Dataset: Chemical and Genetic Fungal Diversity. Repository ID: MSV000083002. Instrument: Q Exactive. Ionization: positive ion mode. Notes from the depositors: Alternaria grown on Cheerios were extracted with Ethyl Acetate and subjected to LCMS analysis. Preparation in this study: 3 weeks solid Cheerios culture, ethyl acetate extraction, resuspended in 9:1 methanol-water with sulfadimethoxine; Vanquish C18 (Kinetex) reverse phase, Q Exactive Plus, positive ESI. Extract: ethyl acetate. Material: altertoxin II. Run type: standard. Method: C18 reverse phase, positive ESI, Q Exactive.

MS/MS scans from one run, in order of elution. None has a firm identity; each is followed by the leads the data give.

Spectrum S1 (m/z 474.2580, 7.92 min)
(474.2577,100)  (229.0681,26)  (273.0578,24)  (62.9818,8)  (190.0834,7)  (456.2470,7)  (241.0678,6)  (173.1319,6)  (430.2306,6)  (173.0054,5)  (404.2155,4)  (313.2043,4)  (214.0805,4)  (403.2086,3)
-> Neutral losses: H2O to 456.2470. Small ions: 173.1319 C13H17+. No confident formula. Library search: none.

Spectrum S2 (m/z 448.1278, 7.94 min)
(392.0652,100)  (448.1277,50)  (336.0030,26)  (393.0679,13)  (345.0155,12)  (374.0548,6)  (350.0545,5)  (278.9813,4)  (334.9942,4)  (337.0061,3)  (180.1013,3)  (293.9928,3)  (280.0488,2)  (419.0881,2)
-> Reads as metal adduct ion.

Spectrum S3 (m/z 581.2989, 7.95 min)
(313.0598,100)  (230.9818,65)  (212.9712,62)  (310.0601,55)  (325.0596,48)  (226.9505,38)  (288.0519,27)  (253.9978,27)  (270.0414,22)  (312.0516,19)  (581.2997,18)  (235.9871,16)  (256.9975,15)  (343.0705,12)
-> Candidate ion formulas, none certain: C27H51O9P2+ (97% of fragment height). If right, neutral C27H50O9P2, [M+H]+. If C27H51O9P2+: fragment formulas: 313.0598 C10H19O7P2+, 230.9818 C4H9O7P2+, 212.9712 C4H7O6P2+. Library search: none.

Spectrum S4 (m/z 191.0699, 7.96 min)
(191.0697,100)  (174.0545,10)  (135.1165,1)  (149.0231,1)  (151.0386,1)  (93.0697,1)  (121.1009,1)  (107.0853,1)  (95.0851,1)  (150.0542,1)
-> Reads as calcium adduct ion (CaC5H15N2O3+).

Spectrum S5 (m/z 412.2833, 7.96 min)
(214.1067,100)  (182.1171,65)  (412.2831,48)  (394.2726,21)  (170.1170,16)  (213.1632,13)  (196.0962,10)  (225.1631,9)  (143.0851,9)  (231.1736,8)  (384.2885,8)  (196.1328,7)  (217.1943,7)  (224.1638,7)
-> Neutral losses: H2O to 394.2726. Fragment formulas: 394.2726 C26H36NO2+, 182.1171 C10H16NO2+, 170.1170 C9H16NO2+. Ion formula C26H38NO3+; adduct and structure open. Likely class: Prenol lipids.

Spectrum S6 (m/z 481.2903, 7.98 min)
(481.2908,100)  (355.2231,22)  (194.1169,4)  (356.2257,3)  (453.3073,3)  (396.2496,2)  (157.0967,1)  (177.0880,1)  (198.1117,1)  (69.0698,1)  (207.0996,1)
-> C28H42NaO5+; most likely C28H42O5 as [M+Na]+. No structure assigned. Likely class: Prenol lipids.
Possible structures for C28H42O5 [M+Na]+ (probability): Chaxine B, CC(C)C(C)C=CC(C)C1CCC2C(=CC(=O)OC3(C)CCC(O)CC3=O)C(=O)CCC21C 30%; CC(C)C(C)C=CC(C)C1CCC2C(=CC(=O)OC3CCC(C)(O)C(=O)C3)C(=O)CCC21C 5%; other 65%

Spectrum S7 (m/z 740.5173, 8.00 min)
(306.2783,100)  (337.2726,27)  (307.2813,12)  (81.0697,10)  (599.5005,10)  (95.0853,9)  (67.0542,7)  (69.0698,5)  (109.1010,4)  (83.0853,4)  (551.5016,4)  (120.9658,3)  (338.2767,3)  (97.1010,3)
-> Assigned ions: 337.2726 C21H37O3+, 306.2783 C20H36NO+. C41H75NO8P+; most likely C41H74NO8P as [M+H]+. No structure assigned. Likely class: Glycerophospholipids.
Possible structures for C41H74NO8P [M+H]+ (probability): LNAPE 18:2/N-18:2, CCCCCC=CCC=CCCCCCCCC(=O)NCCOP(=O)(O)OCC(O)COC(=O)CCCCCCCC=CCC=CCCCCC 30%; other 70%

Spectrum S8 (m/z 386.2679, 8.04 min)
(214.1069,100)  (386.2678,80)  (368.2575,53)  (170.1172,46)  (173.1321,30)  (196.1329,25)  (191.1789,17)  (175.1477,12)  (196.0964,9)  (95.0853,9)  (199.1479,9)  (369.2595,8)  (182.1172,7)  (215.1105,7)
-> Neutral losses: H2O to 368.2575. C24H36NO3+; most likely C24H35NO3 as [M+H]+. No structure assigned.

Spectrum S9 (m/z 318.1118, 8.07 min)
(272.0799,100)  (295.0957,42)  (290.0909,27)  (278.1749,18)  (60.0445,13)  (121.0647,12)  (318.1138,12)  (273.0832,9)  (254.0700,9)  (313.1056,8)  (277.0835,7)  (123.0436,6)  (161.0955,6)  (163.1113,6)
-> Small ions: 163.1113 C11H15O+, 123.0436 C7H7O2+, 121.0647 C8H9O+, 60.0445 C2H6NO+. No confident formula. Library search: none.

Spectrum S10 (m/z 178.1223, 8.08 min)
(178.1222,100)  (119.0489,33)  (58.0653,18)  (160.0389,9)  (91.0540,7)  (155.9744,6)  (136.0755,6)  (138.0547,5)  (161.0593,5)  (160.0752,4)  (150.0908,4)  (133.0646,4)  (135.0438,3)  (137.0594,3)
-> Neutral losses: C2H4 to 150.0908, C3H6 to 136.0755, C2H7N to 133.0646, C3H9N to 119.0489. Fragments: 150.0908 C9H12NO+, 136.0755 C8H10NO+, 133.0646 C9H9O+, 119.0489 C8H7O+, 91.0540 C7H7+, 58.0653 C3H8N+. C11H16NO+; most likely C11H15NO as [M+H]+. No structure assigned.

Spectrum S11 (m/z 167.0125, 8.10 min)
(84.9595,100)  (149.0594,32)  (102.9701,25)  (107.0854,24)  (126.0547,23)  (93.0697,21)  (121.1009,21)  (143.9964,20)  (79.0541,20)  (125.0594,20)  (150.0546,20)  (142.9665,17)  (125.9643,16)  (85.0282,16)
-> Reads as inorganic or metal-containing ion. This scan alone may not settle the call.

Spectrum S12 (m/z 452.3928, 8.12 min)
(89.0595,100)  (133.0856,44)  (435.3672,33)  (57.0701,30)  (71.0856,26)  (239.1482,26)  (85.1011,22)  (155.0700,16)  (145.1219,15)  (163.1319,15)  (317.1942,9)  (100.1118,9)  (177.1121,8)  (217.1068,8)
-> Neutral losses: NH3 to 435.3672. Tentatively CCCCCCCCCCCCCCOCCOCCOCCOCCOCCO or a related isomer (C24H50O6, [M+NH4]+). Likely class: Organooxygen compounds.
Possible structures for C24H50O6 [M+NH4]+ (probability): CCCCCCCCCCCCCCOCCOCCOCCOCCOCCO 52%; other 48%

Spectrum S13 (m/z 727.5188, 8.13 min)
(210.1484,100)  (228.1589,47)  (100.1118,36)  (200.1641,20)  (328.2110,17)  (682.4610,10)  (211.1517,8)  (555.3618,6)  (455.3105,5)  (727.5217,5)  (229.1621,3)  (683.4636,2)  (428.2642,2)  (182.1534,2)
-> Neutral losses: C2H7N to 682.4610. Assigned ions: 228.1589 C12H22NO3+, 210.1484 C12H20NO2+. Best ion formula, uncertain: C38H71N4O9+.

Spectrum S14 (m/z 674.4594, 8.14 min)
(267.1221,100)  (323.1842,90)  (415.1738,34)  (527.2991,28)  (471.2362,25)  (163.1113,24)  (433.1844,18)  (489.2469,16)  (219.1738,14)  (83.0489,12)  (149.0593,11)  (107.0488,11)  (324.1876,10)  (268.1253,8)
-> Fragments: 433.1844 C23H29O8+, 323.1842 C18H27O5+, 267.1221 C14H19O5+, 163.1113 C11H15O+. [M+NH4]+ of C39H60O8, probably CC(C)(C)c1cc(CCC(=O)OCC(CO)(CO)COC(=O)CCc2cc(C(C)(C)C)c(O)c(C(C)(C)C)c2)cc(C(C)(C)C)c1O. Likely class: Benzene and substituted derivatives.
Possible structures for C39H60O8 [M+NH4]+ (probability): CC(C)(C)c1cc(CCC(=O)OCC(CO)(CO)COC(=O)CCc2cc(C(C)(C)C)c(O)c(C(C)(C)C)c2)cc(C(C)(C)C)c1O 77%; other 23%

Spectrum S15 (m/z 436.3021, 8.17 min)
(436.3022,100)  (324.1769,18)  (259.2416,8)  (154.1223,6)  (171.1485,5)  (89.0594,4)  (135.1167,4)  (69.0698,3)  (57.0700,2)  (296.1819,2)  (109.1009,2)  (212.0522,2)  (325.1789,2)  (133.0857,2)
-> Best ion formula, uncertain: C23H43NNaO5+. Another ion of the same compound would help confirm this.

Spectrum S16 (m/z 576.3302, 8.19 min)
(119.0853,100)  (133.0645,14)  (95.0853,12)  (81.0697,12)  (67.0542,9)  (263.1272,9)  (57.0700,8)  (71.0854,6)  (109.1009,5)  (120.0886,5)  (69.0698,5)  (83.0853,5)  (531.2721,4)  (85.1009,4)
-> Small ions: 119.0853 C9H11+, 95.0853 C7H11+, 81.0697 C6H9+, 67.0542 C5H7+, 57.0700 C4H9+. Candidate ion formulas, none certain: C35H46NO6+ (96% of fragment height). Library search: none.

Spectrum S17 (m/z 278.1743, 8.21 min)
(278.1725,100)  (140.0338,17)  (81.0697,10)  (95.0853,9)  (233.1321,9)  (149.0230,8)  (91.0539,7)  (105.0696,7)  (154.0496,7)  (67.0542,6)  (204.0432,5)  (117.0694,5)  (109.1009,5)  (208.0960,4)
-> Candidate ion formulas, none certain: C16H24NO3+ (77% of fragment height). If right, neutral C16H23NO3, [M+H]+. If C16H24NO3+: fragments: 140.0338 C6H6NO3+, 95.0853 C7H11+, 81.0697 C6H9+. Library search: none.

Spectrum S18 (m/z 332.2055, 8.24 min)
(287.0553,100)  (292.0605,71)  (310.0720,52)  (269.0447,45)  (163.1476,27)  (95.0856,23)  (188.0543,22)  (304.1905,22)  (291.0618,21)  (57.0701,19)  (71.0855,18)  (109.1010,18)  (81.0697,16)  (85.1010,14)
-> Small ions: 163.1476 C12H19+, 109.1010 C8H13+, 95.0856 C7H11+, 71.0855 C5H11+, 57.0701 C4H9+. No confident formula. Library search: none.

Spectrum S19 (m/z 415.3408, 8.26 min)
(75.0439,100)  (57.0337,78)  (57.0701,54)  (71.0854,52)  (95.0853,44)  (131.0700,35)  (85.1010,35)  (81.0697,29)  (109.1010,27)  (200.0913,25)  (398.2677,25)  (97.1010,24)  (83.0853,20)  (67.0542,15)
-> Fragment formulas: 75.0439 C3H7O2+, 57.0337 C3H5O+. C24H47O5+; most likely C24H46O5 as [M+H]+. No structure assigned. Likely class: Glycerolipids.
Possible structures for C24H48O6 [M+H-H2O]+ (probability): 3-(2,3-Dihydroxypropoxy)-2-hydroxypropyl stearate, CCCCCCCCCCCCCCCCCC(=O)OCC(O)COCC(O)CO 11%; [2-(2,3-dihydroxypropoxy)-3-hydroxypropyl] octadecanoate, CCCCCCCCCCCCCCCCCC(=O)OCC(CO)OCC(O)CO 3%; other 86%

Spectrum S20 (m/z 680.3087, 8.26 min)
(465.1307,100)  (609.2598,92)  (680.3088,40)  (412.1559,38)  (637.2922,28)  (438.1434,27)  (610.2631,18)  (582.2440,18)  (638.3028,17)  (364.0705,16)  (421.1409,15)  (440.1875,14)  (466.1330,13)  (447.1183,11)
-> No confident formula. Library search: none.

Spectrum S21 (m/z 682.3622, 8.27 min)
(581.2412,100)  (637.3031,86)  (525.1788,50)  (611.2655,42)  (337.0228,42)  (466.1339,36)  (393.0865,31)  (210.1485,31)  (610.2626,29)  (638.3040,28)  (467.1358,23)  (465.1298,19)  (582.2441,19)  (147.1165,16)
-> Neutral losses: C2H7N to 637.3031. Small ions: 147.1165 C11H15+. No confident formula. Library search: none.

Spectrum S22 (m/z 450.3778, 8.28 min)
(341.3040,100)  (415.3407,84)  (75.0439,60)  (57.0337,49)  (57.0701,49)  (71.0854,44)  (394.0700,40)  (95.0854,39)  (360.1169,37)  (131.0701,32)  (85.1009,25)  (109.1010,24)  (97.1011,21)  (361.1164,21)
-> Neutral losses: H2O + NH3 to 415.3407. Peaks explained: 415.3407 C24H47O5+, 341.3040 C21H41O3+, 75.0439 C3H7O2+. Tentatively 3-(2,3-Dihydroxypropoxy)-2-hydroxypropyl stearate, CCCCCCCCCCCCCCCCCC(=O)OCC(O)COCC(O)CO or a related isomer (C24H48O6, [M+NH4]+). Likely class: Glycerolipids.
Possible structures for C24H48O6 [M+NH4]+ (probability): 3-(2,3-Dihydroxypropoxy)-2-hydroxypropyl stearate, CCCCCCCCCCCCCCCCCC(=O)OCC(O)COCC(O)CO 52%; CCCCCCCCCCCCCCCCCC(=O)OC(CO)COCC(O)CO 9%; CC(C)CCCCCCCCCCCCCCC(=O)OCC(O)COCC(O)CO 5%; [2-(2,3-dihydroxypropoxy)-3-hydroxypropyl] octadecanoate, CCCCCCCCCCCCCCCCCC(=O)OCC(CO)OCC(O)CO 3%; other 31%

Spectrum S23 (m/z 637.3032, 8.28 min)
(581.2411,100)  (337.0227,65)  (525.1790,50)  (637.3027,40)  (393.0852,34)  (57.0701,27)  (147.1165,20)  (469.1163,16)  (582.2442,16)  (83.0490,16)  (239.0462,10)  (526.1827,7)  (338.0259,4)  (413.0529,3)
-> Neutral losses: C4H8 to 581.2411. Fragments: 581.2411 C29H43O8P2+, 525.1790 C25H35O8P2+, 393.0852 C15H23O8P2+, 337.0227 C11H15O8P2+, 147.1165 C11H15+, 57.0701 C4H9+. Best ion formula, uncertain: C33H51O8P2+.
Possible structures for C33H50O8P2 [M+H]+ (probability): CC(C)(C)c1ccc(OP2(=O)OCC3(CO2)COP(=O)(Oc2ccc(C(C)(C)C)cc2C(C)(C)C)OC3)c(C(C)(C)C)c1 47%; other 53%

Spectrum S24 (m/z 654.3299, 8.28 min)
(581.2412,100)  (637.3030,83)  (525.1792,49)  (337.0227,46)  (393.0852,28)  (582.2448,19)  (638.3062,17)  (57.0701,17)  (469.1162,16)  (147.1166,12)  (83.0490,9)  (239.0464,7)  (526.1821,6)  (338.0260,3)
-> Neutral losses: NH3 to 637.3030. Fragments: 637.3030 C33H51O8P2+, 581.2412 C29H43O8P2+, 525.1792 C25H35O8P2+, 393.0852 C15H23O8P2+, 337.0227 C11H15O8P2+, 57.0701 C4H9+. Tentatively CC(C)(C)c1ccc(OP2(=O)OCC3(CO2)COP(=O)(Oc2ccc(C(C)(C)C)cc2C(C)(C)C)OC3)c(C(C)(C)C)c1 (C33H50O8P2, [M+NH4]+). Likely class: Organic phosphoric acids and derivatives.
Possible structures for C33H50O8P2 [M+NH4]+ (probability): CC(C)(C)c1ccc(OP2(=O)OCC3(CO2)COP(=O)(Oc2ccc(C(C)(C)C)cc2C(C)(C)C)OC3)c(C(C)(C)C)c1 65%; other 35%

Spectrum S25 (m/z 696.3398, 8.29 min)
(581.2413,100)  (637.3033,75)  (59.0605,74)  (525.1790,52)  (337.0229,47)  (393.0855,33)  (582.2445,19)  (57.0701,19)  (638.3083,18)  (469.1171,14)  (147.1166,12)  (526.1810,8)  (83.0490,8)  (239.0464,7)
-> Small ions: 147.1166 C11H15+, 83.0490 C5H7O+, 59.0605 C2H7N2+, 57.0701 C4H9+. No confident formula. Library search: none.

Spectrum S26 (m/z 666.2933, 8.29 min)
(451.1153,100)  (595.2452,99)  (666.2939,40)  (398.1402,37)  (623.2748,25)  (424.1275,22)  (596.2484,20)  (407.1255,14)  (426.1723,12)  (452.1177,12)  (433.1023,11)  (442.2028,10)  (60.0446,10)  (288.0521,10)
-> Small ions: 60.0446 C2H6NO+. No confident formula. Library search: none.

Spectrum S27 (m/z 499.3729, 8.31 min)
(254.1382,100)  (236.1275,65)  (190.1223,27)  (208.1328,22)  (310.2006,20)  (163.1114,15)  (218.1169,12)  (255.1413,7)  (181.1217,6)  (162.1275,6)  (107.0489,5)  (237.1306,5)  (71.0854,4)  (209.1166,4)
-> Assigned ions: 310.2006 C17H28NO4+, 254.1382 C13H20NO4+, 236.1275 C13H18NO3+, 208.1328 C12H18NO2+, 190.1223 C12H16NO+, 163.1114 C11H15O+. Best ion formula, uncertain: C27H51N2O6+.

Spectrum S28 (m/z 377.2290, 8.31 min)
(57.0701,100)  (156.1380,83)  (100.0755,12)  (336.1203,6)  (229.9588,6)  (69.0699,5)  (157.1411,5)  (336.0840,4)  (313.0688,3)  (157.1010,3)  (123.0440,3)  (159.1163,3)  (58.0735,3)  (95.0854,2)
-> Best ion formula, uncertain: C20H34NaO5+. Another ion of the same compound would help confirm this.

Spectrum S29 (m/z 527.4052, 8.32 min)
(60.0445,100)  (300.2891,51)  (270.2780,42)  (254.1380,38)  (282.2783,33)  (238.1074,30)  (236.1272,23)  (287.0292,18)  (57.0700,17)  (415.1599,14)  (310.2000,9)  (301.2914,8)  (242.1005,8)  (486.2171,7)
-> Best ion formula, uncertain: C32H56NaO4+. Another ion of the same compound would help confirm this. Some main peaks are unassigned, so the spectrum may be mixed.
